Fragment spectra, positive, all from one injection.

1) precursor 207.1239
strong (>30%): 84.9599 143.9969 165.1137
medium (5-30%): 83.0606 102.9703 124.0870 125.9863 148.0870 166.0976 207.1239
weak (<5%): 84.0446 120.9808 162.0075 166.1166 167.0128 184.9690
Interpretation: Tentative composition C10H15N4O+. This spectrum alone may not be enough to confirm it. Some main peaks are unassigned, so the spectrum may be mixed. Elutes at 144 s.

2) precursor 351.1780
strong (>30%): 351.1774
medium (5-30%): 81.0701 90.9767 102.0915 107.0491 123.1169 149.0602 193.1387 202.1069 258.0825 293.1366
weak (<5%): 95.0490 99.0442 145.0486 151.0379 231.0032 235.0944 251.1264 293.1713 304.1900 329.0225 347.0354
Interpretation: Fragments with one fitting formula: 123.1169 C9H15+, 81.0701 C6H9+. Elutes at 141 s.

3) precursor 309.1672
strong (>30%): 309.1669 [C15H26NaO5+ precursor]
medium (5-30%): 107.0491 [C7H7O+] 245.0697
weak (<5%): 81.0703 [C6H9+] 95.0491 [C6H7O+] 95.0856 [C7H11+] 97.0648 [C6H9O+] 99.0440 [C5H7O2+] 102.0915 107.0859 [C8H11+] 121.0286 [C7H5O2+ (loss of C8H21NaO3)] 123.1172 [C9H15+ (loss of C6H11NaO5)] 125.0958 [C8H13O+ (loss of C7H13NaO4)] 126.1276 137.0961 [C9H13O+ (loss of C6H13NaO4)] 149.0592 [C9H9O2+ (loss of C6H17NaO3)] 185.0464 210.1127 227.0583 263.0799 268.0967 291.1599
Interpretation: C15H26NaO5+; most likely C15H26O5 as [M+Na]+. No structure assigned. This ion alone may not settle the call. Elutes at 137 s.

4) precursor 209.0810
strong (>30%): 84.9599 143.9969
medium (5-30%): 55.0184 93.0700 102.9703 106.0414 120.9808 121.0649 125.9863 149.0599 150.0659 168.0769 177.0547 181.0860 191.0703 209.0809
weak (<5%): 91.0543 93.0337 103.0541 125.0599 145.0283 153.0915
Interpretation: The ion is C11H13O4+. A better scan would help confirm this. Some main peaks are unassigned, so the spectrum may be mixed. Elutes at 139 s.

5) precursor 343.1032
strong (>30%): 105.0336 [C7H5O+] 163.0755 [C10H11O2+ (loss of C5H8O7)] 181.0497 [C9H9O4+ (loss of C6H10O5)]
medium (5-30%): 81.0337 [C5H5O+] 140.0468 155.0701 [C8H11O3+ (loss of C7H8O6)] 164.0792 182.0529 325.0905 [C15H17O8+ (loss of H2O)]
weak (<5%): 81.0700 85.0286 [C4H5O2+] 89.0598 95.0493 97.0285 99.0443 102.0916 106.0374 109.0286 [C6H5O2+] 123.0430 123.1169 171.0653 199.0600 [C9H11O5+ (loss of C6H8O4)]
Interpretation: [M+H-H2O]+ of C15H20O10; a weak lead is COc1cc(C(=O)OCC2OC(O)C(O)C(O)C2O)cc(OC)c1O or something close to it. Class: Tannins. Elutes at 143 s.
Ranked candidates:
- COc1cc(C(=O)OCC2OC(O)C(O)C(O)C2O)cc(OC)c1O as [M+H-H2O]+: 54%
- Benzoic acid + 1O, 2MeO, O-Hex, COc1cc(C(=O)OC2OC(CO)C(O)C(O)C2O)cc(OC)c1O as [M+H-H2O]+: 9%
- COc1cc2cc(OC)c1OC1OC(COC2=O)C(O)C(O)C1O as [M+H]+: 3%
- none of these: 34%

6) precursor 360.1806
strong (>30%): 105.0337 [C7H5O+] 163.0757 [C10H11O2+ (loss of C10H15NO3)]
medium (5-30%): 74.0968 99.0439 [C5H7O2+] 123.0416 123.1166 [C9H15+] 149.0598 [C9H9O2+] 181.0501 [C9H9O4+ (loss of C11H17NO)] 230.0482
weak (<5%): 95.0857 107.0857 [C8H11+] 113.0598 137.0586 137.0961 [C9H13O+] 139.0767 153.0917 [C9H13O2+] 164.0804 167.0695 179.0684 202.1067 [C9H16NO4+ (loss of C11H10O)] 265.2653 325.1640
Interpretation: [M+NH4]+ of C20H22O5; a weak lead is Di(propylene glycol) dibenzoate, CC(COCC(C)OC(=O)c1ccccc1)OC(=O)c1ccccc1 or something close to it. Elutes at 140 s.
Ranked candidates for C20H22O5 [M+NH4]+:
- Di(propylene glycol) dibenzoate, CC(COCC(C)OC(=O)c1ccccc1)OC(=O)c1ccccc1: 22%
- 3-(3-benzoyloxypropoxy)propyl benzoate, O=C(OCCCOCCCOC(=O)c1ccccc1)c1ccccc1: 17%
- 2-(2-benzoyloxypropoxy)propyl benzoate, CC(COC(=O)c1ccccc1)OCC(C)OC(=O)c1ccccc1: 13%
- 2-(1-benzoyloxypropan-2-yloxy)propyl benzoate, CC(COC(=O)c1ccccc1)OC(C)COC(=O)c1ccccc1: 5%
- 1-(1-benzoyloxypropoxy)propyl benzoate, CCC(OC(=O)c1ccccc1)OC(CC)OC(=O)c1ccccc1: 3%
- none of these: 40%

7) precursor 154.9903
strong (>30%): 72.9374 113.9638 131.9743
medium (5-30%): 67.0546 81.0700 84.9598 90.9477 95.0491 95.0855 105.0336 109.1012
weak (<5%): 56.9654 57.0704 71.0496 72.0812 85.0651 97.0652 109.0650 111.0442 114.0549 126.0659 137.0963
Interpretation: Likely inorganic or metal-containing ion. Elutes at 147 s.

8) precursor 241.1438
strong (>30%): 139.1117 [C9H15O+ (loss of C4H6O3)] 196.1334 241.1433 [C13H21O4+ precursor]
medium (5-30%): 69.0703 [C5H9+ (loss of C8H12O4)] 81.0701 [C6H9+ (loss of C7H12O4)] 84.0448 89.0599 [C4H9O2+ (loss of C9H12O2)] 93.0699 [C7H9+ (loss of C6H12O4)] 95.0857 [C7H11+ (loss of C6H10O4)] 97.0648 [C6H9O+ (loss of C7H12O3)] 99.0443 [C5H7O2+ (loss of C8H14O2)] 105.0335 [C7H5O+ (loss of C6H16O3)] 105.0701 [C8H9+ (loss of C5H12O4)] 106.0366 107.0857 [C8H11+ (loss of C5H10O4)] 109.0648 [C7H9O+ (loss of C6H12O3)] 111.0804 [C7H11O+ (loss of C6H10O3)] 121.1013 [C9H13+ (loss of C4H8O4)] 168.1382 177.0906 [C11H13O2+ (loss of C2H8O2)] 203.1282 [C10H19O4+ (loss of C3H2)] 223.1328 [C13H19O3+ (loss of H2O)]
Interpretation: The ion is C13H21O4+. A better scan would help confirm this. Elutes at 147 s.
Ranked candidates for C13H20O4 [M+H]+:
- tridecane-2,5,8,11-tetrone, CCC(=O)CCC(=O)CCC(=O)CCC(C)=O: 9%
- tridecane-2,5,8,12-tetrone, CC(=O)CCCC(=O)CCC(=O)CCC(C)=O: 5%
- tridecane-2,5,9,12-tetrone, CC(=O)CCC(=O)CCCC(=O)CCC(C)=O: 5%
- none of these: 81%

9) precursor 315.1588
strong (>30%): 107.0492 [C7H7O+] 149.0599 [C9H9O2+ (loss of C10H14O2)]
medium (5-30%): 105.0336 [C7H5O+] 133.0648 [C9H9O+ (loss of C10H14O3)] 150.0631
weak (<5%): 102.0913 106.0369 108.0524 134.0679 177.0915
Interpretation: Likely Platyphyllonol, O=C(CCc1ccc(O)cc1)CC(O)CCc1ccc(O)cc1 or a close isomer (C19H22O4, [M+H]+). Class: Diarylheptanoids. Elutes at 142 s.
Ranked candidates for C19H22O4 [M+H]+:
- Platyphyllonol, O=C(CCc1ccc(O)cc1)CC(O)CCc1ccc(O)cc1: 36%
- none of these: 64%

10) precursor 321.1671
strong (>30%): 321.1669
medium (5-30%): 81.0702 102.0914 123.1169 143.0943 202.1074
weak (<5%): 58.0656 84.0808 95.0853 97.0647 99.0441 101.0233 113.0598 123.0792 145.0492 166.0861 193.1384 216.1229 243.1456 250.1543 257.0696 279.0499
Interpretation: Fragments with one fitting formula: 123.1169 C9H15+, 101.0233 C4H5O3+, 95.0853 C7H11+, 84.0808 C5H10N+, 81.0702 C6H9+, 58.0656 C3H8N+. Often a marker: 84.0808 (lysine or pipecolate immonium); isomers are possible. Elutes at 149 s.

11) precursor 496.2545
strong (>30%): 107.0492 [C7H7O+]
medium (5-30%): 108.0525 133.0648 [C9H9O+] 147.0805 [C10H11O+] 161.0962 [C11H13O+] 187.1118 [C13H15O+] 281.1533
weak (<5%): 121.0648 134.0681 145.0650 173.0960 188.1151 282.1566 299.1636 317.1752 447.3455
Interpretation: [M+NH4]+ of C25H34O9; a weak lead is OCC1OC(OC(CCc2ccc(O)cc2)CC(O)CCc2ccc(O)cc2)C(O)C(O)C1O or something close to it. Elutes at 138 s.
Ranked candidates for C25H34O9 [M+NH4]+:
- OCC1OC(OC(CCc2ccc(O)cc2)CC(O)CCc2ccc(O)cc2)C(O)C(O)C1O: 52%
- OCC1OC(OC(CCc2ccc(O)cc2)C(O)CCCc2ccc(O)cc2)C(O)C(O)C1O: 6%
- none of these: 42%

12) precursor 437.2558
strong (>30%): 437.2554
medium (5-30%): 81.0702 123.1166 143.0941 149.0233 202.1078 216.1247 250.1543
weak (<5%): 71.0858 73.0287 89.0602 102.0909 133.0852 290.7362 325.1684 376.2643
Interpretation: Fragments with one fitting formula: 123.1166 C9H15+, 89.0602 C4H9O2+, 81.0702 C6H9+, 73.0287 C3H5O2+, 71.0858 C5H11+. Often a marker: 89.0602 (polyethylene glycol unit); isomers are possible. Elutes at 148 s.

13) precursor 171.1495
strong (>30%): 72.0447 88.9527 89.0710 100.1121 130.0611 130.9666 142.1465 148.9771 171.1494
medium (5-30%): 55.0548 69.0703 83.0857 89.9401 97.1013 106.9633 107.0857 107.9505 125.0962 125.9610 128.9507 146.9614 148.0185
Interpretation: C9H19N2O+; most likely C9H18N2O as [M+H]+. No structure assigned. Elutes at 137 s.

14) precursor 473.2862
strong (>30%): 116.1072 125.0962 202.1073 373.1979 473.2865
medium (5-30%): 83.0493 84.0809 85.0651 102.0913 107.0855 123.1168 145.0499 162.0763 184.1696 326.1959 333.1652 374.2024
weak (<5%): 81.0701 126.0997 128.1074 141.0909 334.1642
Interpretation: Fragments with one fitting formula: 123.1168 C9H15+, 107.0855 C8H11+, 85.0651 C5H9O+, 84.0809 C5H10N+. Formula candidates: C23H41N2O8+ 0.19. Elutes at 140 s.

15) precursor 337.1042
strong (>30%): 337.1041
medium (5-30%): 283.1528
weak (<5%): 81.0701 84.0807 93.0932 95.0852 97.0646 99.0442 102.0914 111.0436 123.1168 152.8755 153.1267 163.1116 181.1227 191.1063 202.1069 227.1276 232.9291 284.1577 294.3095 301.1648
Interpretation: The ion is C18H18NaO5+. This ion alone may not settle the call. Elutes at 141 s.

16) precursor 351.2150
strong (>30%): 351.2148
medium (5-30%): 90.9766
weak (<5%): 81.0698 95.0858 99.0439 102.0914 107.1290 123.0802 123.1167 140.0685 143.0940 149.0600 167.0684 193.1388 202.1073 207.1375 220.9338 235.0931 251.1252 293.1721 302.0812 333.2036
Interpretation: Tentative composition C20H31O5+. A better scan would help confirm this. Elutes at 146 s.

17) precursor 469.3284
strong (>30%): 102.0914 [C5H12NO+] 469.3288 [C25H45N2O6+ precursor]
medium (5-30%): 81.0700 [C6H9+] 103.0947 123.1169 [C9H15+]
weak (<5%): 58.0655 62.0605 84.0809 86.0602 89.0599 124.1202 128.1069 [C7H14NO+] 140.0687 168.1385 [C10H18NO+] 184.1694 286.1646
Interpretation: Tentative composition C25H45N2O6+. Elutes at 143 s.

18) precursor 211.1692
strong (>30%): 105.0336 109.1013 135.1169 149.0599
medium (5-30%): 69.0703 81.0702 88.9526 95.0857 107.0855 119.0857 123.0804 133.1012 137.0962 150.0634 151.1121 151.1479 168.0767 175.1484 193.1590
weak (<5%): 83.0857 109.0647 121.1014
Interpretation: C13H23O2+; most likely C13H22O2 as [M+H]+. No structure assigned. Elutes at 137 s.

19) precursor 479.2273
strong (>30%): 107.0492 [C7H7O+]
medium (5-30%): 108.0524 131.0496 [C9H7O+] 133.0649 [C9H9O+] 145.0652 [C10H9O+] 147.0803 [C10H11O+] 149.0598 [C9H9O2+] 187.1119 [C13H15O+] 281.1536 [C19H21O2+ (loss of C6H14O7)]
weak (<5%): 121.0649 [C8H9O+] 134.0682 157.0651 159.0808 161.0961 [C11H13O+] 173.0600 [C11H9O2+] 173.0959 185.0963 188.1158 199.0755 211.1115 269.1025 305.1541
Interpretation: [M+H]+ of C25H34O9; a weak lead is OCC1OC(OC(CCc2ccc(O)cc2)CC(O)CCc2ccc(O)cc2)C(O)C(O)C1O or something close to it. Elutes at 139 s.
Ranked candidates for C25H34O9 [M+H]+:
- OCC1OC(OC(CCc2ccc(O)cc2)CC(O)CCc2ccc(O)cc2)C(O)C(O)C1O: 60%
- OCC1OC(OC(CCCCc2ccc(O)c(O)c2)CCc2ccc(O)cc2)C(O)C(O)C1O: 5%
- none of these: 35%

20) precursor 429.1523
strong (>30%): 232.0708 [C11H13NaO4+•] 429.1523 [C21H26NaO8+ precursor]
medium (5-30%): 89.0598 [C4H9O2+] 233.0745
weak (<5%): 73.0285 81.0701 123.1169 133.0860 [C6H13O3+] 216.1228 217.0481 [C10H10NaO4+] 245.0794
Interpretation: Tentatively COc1cc(C(O)C(CO)Oc2c(OC)cc(C=CCO)cc2OC)ccc1O (C21H26O8, [M+Na]+). Elutes at 140 s.
Ranked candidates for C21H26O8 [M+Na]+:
- COc1cc(C(O)C(CO)Oc2c(OC)cc(C=CCO)cc2OC)ccc1O: 59%
- COc1ccc(C(O)C(CO)Oc2c(OC)cc(C=CCO)cc2OC)cc1O: 4%
- none of these: 37%

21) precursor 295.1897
strong (>30%): 81.0701 [C6H9+] 123.1166 [C9H15+ (loss of C8H12O4)] 197.0120 202.1077 203.1277 [C10H19O4+ (loss of C7H8)] 215.0224 241.1430 [C13H21O4+ (loss of C4H6)] 267.0536
medium (5-30%): 93.0699 [C7H9+] 95.0855 [C7H11+] 99.0441 [C5H7O2+ (loss of C12H20O2)] 102.0913 107.0855 [C8H11+ (loss of C9H16O4)] 109.1011 [C8H13+ (loss of C9H14O4)] 121.1010 [C9H13+ (loss of C8H14O4)] 125.0597 [C7H9O2+ (loss of C10H18O2)] 143.0942 145.0495 [C6H9O4+ (loss of C11H18)] 153.0908 [C9H13O2+ (loss of C8H14O2)] 209.1173 [C12H17O3+ (loss of C5H10O)] 259.1527 295.1876 [C17H27O4+ precursor]
Interpretation: C17H27O4+; most likely C17H26O4 as [M+H]+. No structure assigned. A better scan would help confirm this. Elutes at 148 s.

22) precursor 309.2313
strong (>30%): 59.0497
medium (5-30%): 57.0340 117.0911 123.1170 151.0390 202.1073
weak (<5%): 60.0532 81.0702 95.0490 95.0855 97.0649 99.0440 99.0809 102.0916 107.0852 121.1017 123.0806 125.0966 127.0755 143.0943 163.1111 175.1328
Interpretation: Fragments with one fitting formula: 123.1170 C9H15+, 59.0497 C3H7O+, 57.0340 C3H5O+. Elutes at 145 s.

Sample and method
Mass spectrometer: Q Exactive
Method: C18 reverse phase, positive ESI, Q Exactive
Run type: blank
